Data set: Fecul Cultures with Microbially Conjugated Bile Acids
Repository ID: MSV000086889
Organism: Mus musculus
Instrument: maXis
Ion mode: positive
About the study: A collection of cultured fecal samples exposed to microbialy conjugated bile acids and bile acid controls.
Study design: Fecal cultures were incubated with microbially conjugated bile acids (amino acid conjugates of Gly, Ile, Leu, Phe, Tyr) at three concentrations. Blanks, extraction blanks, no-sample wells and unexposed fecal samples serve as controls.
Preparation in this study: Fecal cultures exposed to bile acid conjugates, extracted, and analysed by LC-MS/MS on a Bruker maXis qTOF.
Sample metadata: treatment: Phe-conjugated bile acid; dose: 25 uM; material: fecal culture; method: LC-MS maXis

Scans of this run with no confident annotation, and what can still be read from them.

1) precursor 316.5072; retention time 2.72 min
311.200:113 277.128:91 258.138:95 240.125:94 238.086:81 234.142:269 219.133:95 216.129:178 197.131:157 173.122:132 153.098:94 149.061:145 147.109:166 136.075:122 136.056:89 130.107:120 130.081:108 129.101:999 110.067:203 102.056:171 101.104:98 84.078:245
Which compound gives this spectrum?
Low-mass fragments fit 102.056 C4H8NO2+. Formula: undetermined. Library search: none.

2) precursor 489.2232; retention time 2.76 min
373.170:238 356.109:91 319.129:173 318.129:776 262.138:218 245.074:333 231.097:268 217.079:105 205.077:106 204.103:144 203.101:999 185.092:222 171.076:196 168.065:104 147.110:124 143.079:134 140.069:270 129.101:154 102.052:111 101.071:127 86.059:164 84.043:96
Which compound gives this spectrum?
Low-mass fragments fit 101.071 C4H9N2O+, 86.059 C4H8NO+. Formula: undetermined. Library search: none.

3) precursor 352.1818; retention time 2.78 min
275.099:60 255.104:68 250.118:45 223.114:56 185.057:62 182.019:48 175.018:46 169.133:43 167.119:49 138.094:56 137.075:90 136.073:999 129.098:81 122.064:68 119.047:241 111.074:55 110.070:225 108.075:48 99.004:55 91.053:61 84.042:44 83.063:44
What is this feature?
Ion C17H26N3O5+, likely [M+H]+ of C17H25N3O5; structure open. This scan alone may not settle the call.
Ranked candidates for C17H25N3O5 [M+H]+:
  CC(=O)NCCCCC(NC(=O)C(N)Cc1ccc(O)cc1)C(=O)O (in silico) 0.05
  Tyr-Val-Ala, CC(NC(=O)C(NC(=O)C(N)Cc1ccc(O)cc1)C(C)C)C(=O)O 0.04
  Tyr-Leu-Gly, CC(C)CC(NC(=O)C(N)Cc1ccc(O)cc1)C(=O)NCC(=O)O 0.04
  Tyr-Ala-Val, CC(NC(=O)C(N)Cc1ccc(O)cc1)C(=O)NC(C(=O)O)C(C)C 0.04
  Tyr-Ile-Gly, CCC(C)C(NC(=O)C(N)Cc1ccc(O)cc1)C(=O)NCC(=O)O 0.04
  something else 0.79
Peak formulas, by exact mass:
  84.042: C4H6NO+
  91.053: C7H7+
  110.070: C5H8N3+
  136.073: C8H10NO+
  169.133: C9H17N2O+
  182.019: C6H4N3O4+
  185.057: C12H9O2+
  275.099: C14H15N2O4+

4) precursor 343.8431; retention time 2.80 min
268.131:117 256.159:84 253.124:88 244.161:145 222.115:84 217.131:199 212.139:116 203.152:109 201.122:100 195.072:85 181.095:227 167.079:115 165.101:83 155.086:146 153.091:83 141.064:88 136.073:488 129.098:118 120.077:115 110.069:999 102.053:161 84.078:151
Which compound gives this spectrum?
Low-mass fragments fit 102.053 C4H8NO2+. Formula: undetermined. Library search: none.

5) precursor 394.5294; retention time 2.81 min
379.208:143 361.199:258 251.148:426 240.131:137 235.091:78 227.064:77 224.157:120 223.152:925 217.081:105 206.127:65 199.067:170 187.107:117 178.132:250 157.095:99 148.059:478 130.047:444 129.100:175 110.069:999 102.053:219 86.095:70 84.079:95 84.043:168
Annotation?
Low-mass fragments fit 102.053 C4H8NO2+, 86.095 C5H12N+, 84.079 C5H10N+. Formula: undetermined. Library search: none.

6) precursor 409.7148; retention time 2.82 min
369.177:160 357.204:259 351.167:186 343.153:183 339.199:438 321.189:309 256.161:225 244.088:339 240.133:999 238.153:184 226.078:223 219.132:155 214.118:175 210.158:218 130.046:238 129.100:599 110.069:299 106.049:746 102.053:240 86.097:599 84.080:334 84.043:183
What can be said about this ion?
Low-mass fragments fit 102.053 C4H8NO2+, 86.097 C5H12N+, 84.080 C5H10N+. Formula: undetermined. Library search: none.

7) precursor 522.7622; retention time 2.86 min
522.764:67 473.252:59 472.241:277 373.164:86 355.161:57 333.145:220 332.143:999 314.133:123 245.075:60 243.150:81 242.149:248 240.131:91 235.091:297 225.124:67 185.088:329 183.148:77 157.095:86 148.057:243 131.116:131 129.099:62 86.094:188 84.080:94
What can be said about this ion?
Low-mass fragments fit 86.094 C5H12N+, 84.080 C5H10N+. Formula: undetermined. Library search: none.

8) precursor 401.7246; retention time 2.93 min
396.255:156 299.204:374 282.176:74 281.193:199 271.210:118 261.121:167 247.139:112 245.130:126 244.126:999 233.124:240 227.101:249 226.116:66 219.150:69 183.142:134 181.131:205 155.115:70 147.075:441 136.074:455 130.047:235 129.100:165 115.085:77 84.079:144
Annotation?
Low-mass fragments fit 115.085 C5H11N2O+, 84.079 C5H10N+. Formula: undetermined. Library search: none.

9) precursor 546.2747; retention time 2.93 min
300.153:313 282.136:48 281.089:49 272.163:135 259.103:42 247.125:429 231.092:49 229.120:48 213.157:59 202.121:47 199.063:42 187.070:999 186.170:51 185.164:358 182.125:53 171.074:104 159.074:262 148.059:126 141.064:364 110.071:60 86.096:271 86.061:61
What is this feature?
Ion C23H40N5O10+, likely [M+H]+ of C23H39N5O10; structure open. This scan alone may not settle the call.
Peak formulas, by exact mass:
  86.096: C5H12N+
  110.071: C5H8N3+
  141.064: C6H9N2O2+
  185.164: C10H21N2O+
  187.070: C7H11N2O4+
  202.121: C13H16NO+
  213.157: C11H21N2O2+
  229.120: C15H17O2+
  272.163: C17H22NO2+
  281.089: C16H13N2O3+
  282.136: C8H20N5O6+
  300.153: C13H22N3O5+

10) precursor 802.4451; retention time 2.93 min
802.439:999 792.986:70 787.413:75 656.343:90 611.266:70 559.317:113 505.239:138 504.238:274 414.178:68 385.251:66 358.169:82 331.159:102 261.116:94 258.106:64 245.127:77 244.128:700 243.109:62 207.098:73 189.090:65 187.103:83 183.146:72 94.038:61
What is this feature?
Ion formula probably C38H60N9O10+. This scan alone may not settle the call.
Ranked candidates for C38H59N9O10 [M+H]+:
  CC(NC(=O)C(N)CCCCN)C(=O)NC(C(=O)N1CCCC1C(=O)NC(Cc1ccc(O)cc1)C(=O)N1CCCC1C(=O)NC(CCC(N)=O)C(=O)O)C(C)C 0.25
  something else 0.75
Peak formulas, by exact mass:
  94.038: C4H4N3+
  189.090: C12H13O2+
  245.127: C14H17N2O2+
  611.266: C31H39N4O9+
  802.439: C38H60N9O10+ precursor

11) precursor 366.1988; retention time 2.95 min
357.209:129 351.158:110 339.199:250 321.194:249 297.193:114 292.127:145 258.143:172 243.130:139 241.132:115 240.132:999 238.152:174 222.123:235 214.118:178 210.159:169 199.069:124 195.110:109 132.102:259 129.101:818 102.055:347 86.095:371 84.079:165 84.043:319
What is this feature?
Low-mass fragments fit 102.055 C4H8NO2+, 86.095 C5H12N+, 84.079 C5H10N+. Formula: undetermined. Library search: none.

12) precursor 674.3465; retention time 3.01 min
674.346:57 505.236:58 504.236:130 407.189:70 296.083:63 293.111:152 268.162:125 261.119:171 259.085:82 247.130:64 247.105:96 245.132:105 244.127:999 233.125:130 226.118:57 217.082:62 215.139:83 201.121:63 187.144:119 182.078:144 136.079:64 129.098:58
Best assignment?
Ion formula probably C32H48N7O9+.
Ranked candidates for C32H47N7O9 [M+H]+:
  CC(N)C(=O)NC(C(=O)N1CCCC1C(=O)NC(Cc1ccc(O)cc1)C(=O)N1CCCC1C(=O)NC(CCC(N)=O)C(=O)O)C(C)C 0.20
  something else 0.80
Peak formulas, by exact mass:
  187.144: C9H19N2O2+
  201.121: C9H17N2O3+
  215.139: C10H19N2O3+
  226.118: C10H16N3O3+
  247.105: C13H15N2O3+
  268.162: C13H22N3O3+
  674.346: C32H48N7O9+ precursor

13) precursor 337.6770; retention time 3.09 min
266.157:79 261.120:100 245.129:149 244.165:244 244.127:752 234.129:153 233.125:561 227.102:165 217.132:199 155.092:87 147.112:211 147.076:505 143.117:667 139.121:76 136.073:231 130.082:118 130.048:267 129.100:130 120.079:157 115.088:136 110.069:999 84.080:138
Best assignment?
Low-mass fragments fit 84.080 C5H10N+. Formula: undetermined. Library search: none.

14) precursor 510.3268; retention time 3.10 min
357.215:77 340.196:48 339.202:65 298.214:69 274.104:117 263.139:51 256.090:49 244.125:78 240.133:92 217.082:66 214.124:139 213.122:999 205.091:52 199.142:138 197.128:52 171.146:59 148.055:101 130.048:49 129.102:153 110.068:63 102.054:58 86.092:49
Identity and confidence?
Ion formula probably C25H44N5O6+. This scan alone may not settle the call.
Peak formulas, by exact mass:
  102.054: C4H8NO2+
  129.102: C6H13N2O+
  130.048: C5H8NO3+
  197.128: C10H17N2O2+
  199.142: C10H19N2O2+
  205.091: C6H13N4O4+
  213.122: C10H17N2O3+
  240.133: C11H18N3O3+
  244.125: C5H18N5O6+
  256.090: C10H14N3O5+
  298.214: C20H28NO+
  339.202: C16H27N4O4+
  340.196: C15H26N5O4+

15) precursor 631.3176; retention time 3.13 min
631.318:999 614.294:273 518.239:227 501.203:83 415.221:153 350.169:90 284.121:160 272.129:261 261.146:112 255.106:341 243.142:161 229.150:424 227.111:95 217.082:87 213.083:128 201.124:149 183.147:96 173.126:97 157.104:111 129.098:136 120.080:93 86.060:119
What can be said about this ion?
Neutral losses: NH3 to 614.294. Low-mass fragments fit 120.080 C8H10N+, 86.060 C4H8NO+. Formula: undetermined. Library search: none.

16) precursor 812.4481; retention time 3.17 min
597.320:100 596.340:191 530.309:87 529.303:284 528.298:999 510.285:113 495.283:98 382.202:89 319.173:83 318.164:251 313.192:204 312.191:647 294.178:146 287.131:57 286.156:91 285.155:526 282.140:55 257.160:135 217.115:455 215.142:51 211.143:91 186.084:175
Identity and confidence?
Ion C36H62N9O12+, likely [M+H]+ of C36H61N9O12; structure open.
Peak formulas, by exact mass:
  211.143: C11H19N2O2+
  215.142: C15H19O+
  257.160: C11H21N4O3+

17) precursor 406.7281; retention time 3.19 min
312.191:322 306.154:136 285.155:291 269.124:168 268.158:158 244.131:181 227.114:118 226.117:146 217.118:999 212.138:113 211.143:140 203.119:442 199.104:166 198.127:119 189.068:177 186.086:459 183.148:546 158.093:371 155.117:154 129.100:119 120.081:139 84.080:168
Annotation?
Low-mass fragments fit 84.080 C5H10N+. Formula: undetermined. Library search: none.

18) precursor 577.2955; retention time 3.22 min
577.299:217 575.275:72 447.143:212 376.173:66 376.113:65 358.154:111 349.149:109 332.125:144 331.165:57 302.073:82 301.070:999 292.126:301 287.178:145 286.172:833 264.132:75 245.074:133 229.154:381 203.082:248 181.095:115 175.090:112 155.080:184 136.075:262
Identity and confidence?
Ion C27H41N6O8+, likely [M+H]+ of C27H40N6O8; structure open. Class: Polypeptides.
Ranked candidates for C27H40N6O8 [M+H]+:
  CC(C)CC(NC(=O)C1CCCN1C(=O)CNC(=O)C(CCC(N)=O)NC(=O)C(N)Cc1ccc(O)cc1)C(=O)O (in silico) 0.08
  CCC(C)C(NC(=O)C1CCCN1C(=O)CNC(=O)C(CCC(N)=O)NC(=O)C(N)Cc1ccc(O)cc1)C(=O)O (in silico) 0.03
  something else 0.89
Peak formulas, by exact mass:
  136.075: C8H10NO+
  155.080: C7H11N2O2+
  181.095: C9H13N2O2+
  203.082: C16H11+
  229.154: C11H21N2O3+
  264.132: C13H18N3O3+
  292.126: C14H18N3O4+
  331.165: C18H23N2O4+
  349.149: C16H21N4O5+
  376.113: C17H18N3O7+
  376.173: C20H26NO6+
  577.299: C27H41N6O8+ precursor

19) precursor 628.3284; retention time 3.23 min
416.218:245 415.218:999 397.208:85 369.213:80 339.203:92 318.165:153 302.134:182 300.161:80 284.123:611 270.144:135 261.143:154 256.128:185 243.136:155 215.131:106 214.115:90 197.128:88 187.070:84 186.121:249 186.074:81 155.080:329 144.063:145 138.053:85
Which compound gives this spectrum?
Ion C27H46N7O10+, likely [M+H]+ of C27H45N7O10; structure open.
Peak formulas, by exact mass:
  138.053: C7H8NO2+
  155.080: C7H11N2O2+
  186.121: C8H16N3O2+
  197.128: C10H17N2O2+
  243.136: C16H19O2+
  397.208: C18H29N4O6+

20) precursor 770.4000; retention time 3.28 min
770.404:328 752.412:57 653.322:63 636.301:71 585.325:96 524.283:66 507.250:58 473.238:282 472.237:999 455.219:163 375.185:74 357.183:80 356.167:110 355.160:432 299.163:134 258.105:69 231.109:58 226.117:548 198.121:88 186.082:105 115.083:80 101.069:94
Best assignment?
Ion formula probably C33H56N9O12+.
Peak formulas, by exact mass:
  226.117: C10H16N3O3+
  770.404: C33H56N9O12+ precursor

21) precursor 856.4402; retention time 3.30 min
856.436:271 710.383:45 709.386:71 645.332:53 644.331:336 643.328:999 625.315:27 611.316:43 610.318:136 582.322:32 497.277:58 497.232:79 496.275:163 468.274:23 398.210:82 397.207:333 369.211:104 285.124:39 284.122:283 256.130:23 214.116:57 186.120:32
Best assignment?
Ion C37H62N9O14+, likely [M+H]+ of C37H61N9O14; structure open. Class: Carboxylic acids and derivatives.
Ranked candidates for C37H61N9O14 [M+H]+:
  CCC(C)C(NC(=O)C(CCC(=O)O)NC(=O)CNC(=O)C1CCCN1C(=O)C(NC(=O)C(N)CC(N)=O)C(C)C)C(=O)NC(C(=O)NC(CCC(=O)O)C(=O)O)C(C)C (in silico) 0.07
  CC(C)CC(NC(=O)C(CCC(=O)O)NC(=O)CNC(=O)C1CCCN1C(=O)C(NC(=O)C(N)CC(N)=O)C(C)C)C(=O)NC(C(=O)NC(CCC(=O)O)C(=O)O)C(C)C (in silico) 0.04
  something else 0.89

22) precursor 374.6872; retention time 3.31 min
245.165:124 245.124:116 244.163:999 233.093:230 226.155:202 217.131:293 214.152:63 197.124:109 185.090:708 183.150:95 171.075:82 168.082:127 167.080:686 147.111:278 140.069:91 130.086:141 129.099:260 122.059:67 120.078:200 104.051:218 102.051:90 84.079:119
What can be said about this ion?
Low-mass fragments fit 147.111 C6H15N2O2+, 130.086 C6H12NO2+, 84.079 C5H10N+. Formula: undetermined. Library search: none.
